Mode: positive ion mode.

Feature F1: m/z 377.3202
377.321 100 precursor
157.101 11 C12H13+
69.070 11 C5H9+
Call: Ion formula C28H41+; adduct and structure open. This ion alone may not settle the call. (p = 0.92).

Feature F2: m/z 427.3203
427.320 88 precursor
409.310 100 C28H41O2+ loss of H2O
69.070 34 C5H9+
Call: Ion formula C28H43O3+; adduct and structure open. (p = 0.99).

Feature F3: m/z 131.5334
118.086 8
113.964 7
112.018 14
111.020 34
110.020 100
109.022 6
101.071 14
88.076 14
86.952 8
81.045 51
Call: No confident formula. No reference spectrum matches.

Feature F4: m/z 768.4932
768.494 100 precursor
709.421 32 C37H67KO8P+ loss of C3H9N
162.956 11 C2H5KO4P+
Call: Best ion formula, uncertain: C40H76KNO8P+. Likely class: Glycerophospholipids. This ion alone may not settle the call. (p = 0.89).

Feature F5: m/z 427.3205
409.310 89 C28H41O2+ loss of H2O
69.070 100 C5H9+
Call: Ion formula C28H43O3+; adduct and structure open. (p = 0.99).

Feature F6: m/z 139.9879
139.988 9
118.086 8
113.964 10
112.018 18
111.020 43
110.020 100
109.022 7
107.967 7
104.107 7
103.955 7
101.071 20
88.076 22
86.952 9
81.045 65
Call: No confident formula. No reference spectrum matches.

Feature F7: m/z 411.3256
411.324 100 precursor
393.315 23 C28H41O+ loss of H2O
69.070 14 C5H9+
Call: Ion formula C28H43O2+; adduct and structure open. (p = 0.99).

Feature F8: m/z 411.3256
411.326 100 precursor
393.315 19 C28H41O+ loss of H2O
69.070 25 C5H9+
Call: Ion formula C28H43O2+; adduct and structure open. (p = 0.99).

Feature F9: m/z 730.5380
730.538 100 precursor
718.538 1
705.525 1
704.522 3 C38H75NO8P+ loss of C2H2
244.191 2 C13H26NO3+
228.196 3 C13H26NO2+
226.180 1 C13H24NO2+
203.081 2
202.078 16
110.020 1
Call: Ion C40H77NO8P+, likely [M+H]+ of C40H76NO8P; structure open. Likely class: Glycerophospholipids. A better scan would help confirm this. (p = 0.91).

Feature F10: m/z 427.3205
427.320 96 precursor
409.310 100 C28H41O2+ loss of H2O
69.070 31 C5H9+
Call: Ion formula C28H43O3+; adduct and structure open. (p = 0.99).

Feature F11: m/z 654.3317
638.308 7
637.305 100 C33H51O8P2+ loss of NH3
581.243 32 C29H43O8P2+ loss of C4H11N
393.086 6 C15H23O8P2+
337.024 32 C11H15O8P2+
147.117 21 C11H15+
141.070 5 C11H9+
83.049 25 C5H7O+
Call: Best ion formula, uncertain: C33H54NO8P2+. (p = 0.79).
Candidates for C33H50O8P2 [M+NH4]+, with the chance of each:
CC(C)(C)c1ccc(OP2(=O)OCC3(CO2)COP(=O)(Oc2ccc(C(C)(C)C)cc2C(C)(C)C)OC3)c(C(C)(C)C)c1 (0.51)
something else (0.49)

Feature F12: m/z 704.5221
704.522 76 precursor
184.073 100 C5H15NO4P+
86.096 7 C5H12N+
Call: Ion formula C38H75NO8P+; adduct and structure open. Likely class: Glycerophospholipids. (p = 0.98).

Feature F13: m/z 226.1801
226.180 100 precursor
210.157 7
209.154 40 C13H21O2+ loss of NH3
Call: Ion formula C13H24NO2+; adduct and structure open. (p = 0.99).

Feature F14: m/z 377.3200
377.321 100 precursor
157.101 40 C12H13+
69.070 40 C5H9+
Call: Ion formula C28H41+; adduct and structure open. This ion alone may not settle the call. (p = 0.92).

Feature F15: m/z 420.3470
299.258 14 C18H35O3+ loss of C8H11N
105.070 100 C8H9+
57.070 9 C4H9+
Call: Ion formula C26H46NO3+; adduct and structure open. (p = 0.99).

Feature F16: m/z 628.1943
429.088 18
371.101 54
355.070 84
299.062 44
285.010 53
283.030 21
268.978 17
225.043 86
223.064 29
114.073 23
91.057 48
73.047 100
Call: Likely siloxane background ion. (p = 0.95).

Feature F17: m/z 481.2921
481.292 100 precursor
355.224 8 C21H32NaO3+ loss of C7H10O2
53.477 5
Call: Ion formula C28H42NaO5+; adduct and structure open. This ion alone may not settle the call. (p = 0.95).

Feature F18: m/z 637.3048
637.305 68 precursor
582.246 6
581.243 100 C29H43O8P2+ loss of C4H8
525.180 13 C25H35O8P2+ loss of C8H16
393.086 6 C15H23O8P2+
337.024 38 C11H15O8P2+
227.047 7 C10H12O4P+
175.016 10 C6H8O4P+
163.016 7 C5H8O4P+
151.016 7 C4H8O4P+
147.117 39 C11H15+
141.070 9 C11H9+
91.054 10 C7H7+
83.049 56 C5H7O+
Call: Best ion formula, uncertain: C33H51O8P2+. (p = 0.66).
Candidates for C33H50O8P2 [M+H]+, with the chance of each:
CC(C)(C)c1ccc(OP2(=O)OCC3(CO2)COP(=O)(Oc2ccc(C(C)(C)C)cc2C(C)(C)C)OC3)c(C(C)(C)C)c1 (0.49)
something else (0.51)

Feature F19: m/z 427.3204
427.320 91 precursor
409.310 100 C28H41O2+ loss of H2O
69.070 35 C5H9+
Call: Ion formula C28H43O3+; adduct and structure open. (p = 0.99).

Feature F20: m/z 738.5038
738.504 100 precursor
695.461 15 C37H69NaO8P+ loss of C2H5N
164.008 19 C2H8NNaO4P+
Call: Ion C39H74NNaO8P+, likely [M+Na]+ of C39H74NO8P; structure open. Likely class: Glycerophospholipids. (p = 0.85).

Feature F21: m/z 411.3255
411.325 100 precursor
393.315 22 C28H41O+ loss of H2O
69.070 14 C5H9+
Call: Ion formula C28H43O2+; adduct and structure open. (p = 0.99).

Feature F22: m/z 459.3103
333.242 43 C21H33O3+ loss of C7H10O2
315.232 100 C21H31O2+ loss of C7H12O3
Call: Ion formula C28H43O5+; adduct and structure open. (p = 0.97).

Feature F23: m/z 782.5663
782.566 100 precursor
724.493 5
723.493 58 C39H73NaO8P+ loss of C3H9N
599.501 31 C37H68NaO4+ loss of C5H14NO4P
577.520 5 C37H69O4+
146.982 34 C2H5NaO4P+
109.101 4 C8H13+
95.086 10 C7H11+
93.070 3 C7H9+
86.953 5
86.096 36 C5H12N+
83.085 4 C6H11+
Call: Best ion formula, uncertain: C42H82NNaO8P+. Likely class: Glycerophospholipids. (p = 0.85).

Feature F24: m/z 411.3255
411.325 100 precursor
393.315 20 C28H41O+ loss of H2O
69.070 33 C5H9+
Call: Ion formula C28H43O2+; adduct and structure open. (p = 0.99).

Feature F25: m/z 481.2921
481.292 100 precursor
355.224 9 C21H32NaO3+ loss of C7H10O2
53.477 5
Call: Ion formula C28H42NaO5+; adduct and structure open. This ion alone may not settle the call. (p = 0.95).

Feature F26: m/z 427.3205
427.320 87 precursor
409.310 100 C28H41O2+ loss of H2O
69.070 34 C5H9+
Call: Ion formula C28H43O3+; adduct and structure open. (p = 0.99).

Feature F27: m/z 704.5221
184.074 100 C5H15NO4P+
125.000 24 C2H6O4P+
86.096 35 C5H12N+
Call: Ion C38H75NO8P+, likely [M+H]+ of C38H74NO8P; structure open. Likely class: Glycerophospholipids. (p = 0.98).

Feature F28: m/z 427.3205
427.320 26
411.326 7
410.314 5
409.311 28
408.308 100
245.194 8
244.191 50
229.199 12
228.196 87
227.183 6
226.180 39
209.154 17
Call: Ion formula C28H43O3+; adduct and structure open. A better scan would help confirm this. Some main peaks are unassigned, so the spectrum may be mixed.

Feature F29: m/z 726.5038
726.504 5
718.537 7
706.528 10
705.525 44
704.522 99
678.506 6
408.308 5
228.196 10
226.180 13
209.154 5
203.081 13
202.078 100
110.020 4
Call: Ion formula C38H74NNaO8P+; adduct and structure open. A better scan would help confirm this. Some main peaks are unassigned, so the spectrum may be mixed.
